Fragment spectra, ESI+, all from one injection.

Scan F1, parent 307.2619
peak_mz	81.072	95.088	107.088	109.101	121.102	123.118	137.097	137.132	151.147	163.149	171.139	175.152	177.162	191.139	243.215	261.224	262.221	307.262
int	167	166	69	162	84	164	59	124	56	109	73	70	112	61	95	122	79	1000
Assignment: The ion is C20H35O2+. This scan alone may not settle the call. Observed at 6.8 min.

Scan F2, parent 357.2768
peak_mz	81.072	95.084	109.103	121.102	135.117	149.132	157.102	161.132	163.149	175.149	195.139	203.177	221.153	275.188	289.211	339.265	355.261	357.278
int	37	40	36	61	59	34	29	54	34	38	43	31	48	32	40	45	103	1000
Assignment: The ion is C24H37O2+. Observed at 6.5 min.

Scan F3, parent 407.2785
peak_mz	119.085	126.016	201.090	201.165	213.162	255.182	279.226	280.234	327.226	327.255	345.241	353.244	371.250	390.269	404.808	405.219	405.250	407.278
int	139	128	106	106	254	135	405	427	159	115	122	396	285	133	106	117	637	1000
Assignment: Likely formula C24H38O5 ([M+H]+, ion C24H39O5+). Some main peaks are unassigned, so the spectrum may be mixed. Observed at 6.5 min.

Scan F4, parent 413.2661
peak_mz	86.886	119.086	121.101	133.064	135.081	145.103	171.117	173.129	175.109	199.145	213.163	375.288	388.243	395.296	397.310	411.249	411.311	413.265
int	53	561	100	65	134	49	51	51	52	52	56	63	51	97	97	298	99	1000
ion	-	C9H11+	C9H13+	C9H9O+	C9H11O+	-	C13H15+	-	C10H16NaO+	-	C16H21+	-	-	-	-	-	-	C24H38NaO4+ (precursor)
Assignment: Likely formula C24H38O4 ([M+Na]+, ion C24H38NaO4+). This scan alone may not settle the call. Confidence 0.77. Observed at 6.3 min.
Structure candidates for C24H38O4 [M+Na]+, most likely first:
  3a,7k-chenodeoxy-cholic-acid, CC(CCC(=O)O)C1CCC2C3C(=O)CC4CC(O)CCC4(C)C3CCC12C: 0.20
  Apocholic acid, CC(CCC(=O)O)C1CCC2=C3CCC4CC(O)CCC4(C)C3CC(O)C21C: 0.10
  something else: 0.70

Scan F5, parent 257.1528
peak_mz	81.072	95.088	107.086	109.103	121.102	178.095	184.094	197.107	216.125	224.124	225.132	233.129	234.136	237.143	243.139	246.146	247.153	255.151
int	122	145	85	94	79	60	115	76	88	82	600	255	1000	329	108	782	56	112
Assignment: Low-mass fragments fit 107.086 C8H11+. Observed at 6.7 min.

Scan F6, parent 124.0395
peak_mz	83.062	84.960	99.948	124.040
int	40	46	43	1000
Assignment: Ion formula probably C6H6NO2+. This scan alone may not settle the call. Observed at 6.5 min.

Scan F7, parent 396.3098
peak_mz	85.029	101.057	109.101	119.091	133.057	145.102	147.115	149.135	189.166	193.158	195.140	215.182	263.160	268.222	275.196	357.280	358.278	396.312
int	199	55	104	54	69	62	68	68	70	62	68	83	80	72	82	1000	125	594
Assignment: Ion formula probably C23H42NO4+. Observed at 6.8 min.

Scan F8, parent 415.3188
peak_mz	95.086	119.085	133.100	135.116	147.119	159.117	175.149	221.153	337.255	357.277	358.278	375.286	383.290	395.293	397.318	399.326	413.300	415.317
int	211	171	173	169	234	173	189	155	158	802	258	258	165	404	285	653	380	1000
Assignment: The ion is C27H43O3+. This scan alone may not settle the call. Observed at 6.6 min.

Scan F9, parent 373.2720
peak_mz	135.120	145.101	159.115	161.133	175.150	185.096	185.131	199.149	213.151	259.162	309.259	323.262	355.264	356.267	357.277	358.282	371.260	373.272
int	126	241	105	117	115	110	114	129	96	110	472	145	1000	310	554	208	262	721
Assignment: Ion formula probably C24H37O3+. Observed at 6.3 min.

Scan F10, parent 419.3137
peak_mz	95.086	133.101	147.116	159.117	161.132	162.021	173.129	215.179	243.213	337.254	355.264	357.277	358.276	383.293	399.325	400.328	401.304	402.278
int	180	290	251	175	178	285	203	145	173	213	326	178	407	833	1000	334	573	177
ion	C7H11+	C10H13+	C11H15+	C12H15+	C12H17+	-	-	C16H23+	-	C24H33O+	C24H35O2+	C24H37O2+	-	C26H39O2+	-	-	C26H41O3+	-
Assignment: The ion is C26H43O4+. Class: Steroids and steroid derivatives. Confidence 0.96. Observed at 6.6 min.

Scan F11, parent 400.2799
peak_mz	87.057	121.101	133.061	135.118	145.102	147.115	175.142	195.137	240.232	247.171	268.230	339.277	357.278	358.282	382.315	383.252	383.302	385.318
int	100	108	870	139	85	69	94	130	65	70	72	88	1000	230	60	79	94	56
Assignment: Ion formula probably C20H38N3O5+. Observed at 6.8 min.

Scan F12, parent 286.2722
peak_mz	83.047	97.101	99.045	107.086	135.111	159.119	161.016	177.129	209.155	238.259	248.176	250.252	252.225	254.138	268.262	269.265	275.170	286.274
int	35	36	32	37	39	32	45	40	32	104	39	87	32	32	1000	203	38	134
ion	-	-	-	-	-	-	-	-	-	-	-	C17H32N+	-	-	C17H34NO+	-	-	C17H36NO2+ (precursor)
Assignment: Likely formula C17H35NO2 ([M+H]+, ion C17H36NO2+). This scan alone may not settle the call. Confidence 0.71. Observed at 6.4 min.

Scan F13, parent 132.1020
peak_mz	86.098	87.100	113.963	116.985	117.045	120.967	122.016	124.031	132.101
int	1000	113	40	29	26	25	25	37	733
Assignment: The ion is C6H14NO2+. This scan alone may not settle the call. Observed at 6.4 min.

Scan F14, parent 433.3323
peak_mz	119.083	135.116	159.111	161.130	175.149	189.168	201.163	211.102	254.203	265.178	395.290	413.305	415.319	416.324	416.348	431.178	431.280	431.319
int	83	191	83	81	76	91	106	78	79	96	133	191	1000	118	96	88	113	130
ion	-	C10H15+	-	-	-	-	C15H21+	-	-	C16H25O3+	-	-	C27H43O3+	-	-	-	-	-
Assignment: Ion formula probably C27H45O4+. Confidence 0.61. Observed at 6.6 min.
Structure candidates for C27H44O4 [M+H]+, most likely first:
  CC(CCC(=O)O)C1CCC2(C)C3CCC4C(C)(C)C(O)CCC4(C)C3C(=O)CC12C: 0.10
  something else: 0.90

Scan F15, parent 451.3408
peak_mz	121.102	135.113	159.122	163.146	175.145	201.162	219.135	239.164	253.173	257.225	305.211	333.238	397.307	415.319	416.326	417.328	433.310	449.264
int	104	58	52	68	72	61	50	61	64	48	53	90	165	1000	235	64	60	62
ion	-	-	-	-	-	C15H21+	-	C14H23O3+	-	C19H29+	C19H29O3+	-	C27H41O2+	C27H43O3+	C27H44O3+•	-	-	-
Assignment: Likely formula C27H46O5 ([M+H]+, ion C27H47O5+). Class: Steroids and steroid derivatives. Confidence 0.81. Observed at 6.6 min.

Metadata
Sample origin: Mus musculus
Instrument: maXis
Run details: time: 5 months; extract: ethanol-water (9:1); material: feces; method: reverse phase C18, ESI positive, maXis Impact HD; strain: FVB; antibiotics: none; treatment: high-fat diet; health: NASH driven HCC, TGFbrko
Study: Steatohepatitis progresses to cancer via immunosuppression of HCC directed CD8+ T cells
